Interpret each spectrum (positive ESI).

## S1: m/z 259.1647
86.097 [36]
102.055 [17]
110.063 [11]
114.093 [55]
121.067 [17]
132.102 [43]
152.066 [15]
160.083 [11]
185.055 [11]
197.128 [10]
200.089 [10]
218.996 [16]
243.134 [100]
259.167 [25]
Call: Tentative composition C12H23N2O4+. Class: Carboxylic acids and derivatives. Retention time: 60 s.
Peak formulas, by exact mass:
  259.167 = C12H23N2O4+ precursor
  243.134 = C11H19N2O4+ (loss of CH4)
  197.128 = C10H17N2O2+ (loss of C2H6O2)
  132.102 = C6H14NO2+
  102.055 = C4H8NO2+
  86.097 = C5H12N+

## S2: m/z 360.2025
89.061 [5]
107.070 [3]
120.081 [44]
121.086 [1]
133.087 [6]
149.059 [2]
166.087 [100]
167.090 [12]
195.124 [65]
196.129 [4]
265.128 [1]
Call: Low-mass fragments fit 133.087 C6H13O3+, 120.081 C8H10N+. Possible markers: 120.081 (phenylalanine immonium). Retention time: 40 s.

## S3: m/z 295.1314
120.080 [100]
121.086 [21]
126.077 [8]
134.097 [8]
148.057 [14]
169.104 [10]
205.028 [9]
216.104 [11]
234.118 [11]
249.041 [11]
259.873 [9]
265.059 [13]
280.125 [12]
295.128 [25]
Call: Low-mass fragments fit 134.097 C9H12N+. Retention time: 49 s.

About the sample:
Species: Homo sapiens
Acquired on: maXis
Preparation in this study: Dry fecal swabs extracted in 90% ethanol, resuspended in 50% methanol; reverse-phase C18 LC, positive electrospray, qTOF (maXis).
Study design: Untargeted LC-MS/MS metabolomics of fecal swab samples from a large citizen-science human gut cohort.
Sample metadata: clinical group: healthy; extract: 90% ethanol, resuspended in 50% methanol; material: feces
Study: AmericanGut3K dataset
Keywords: Fecal
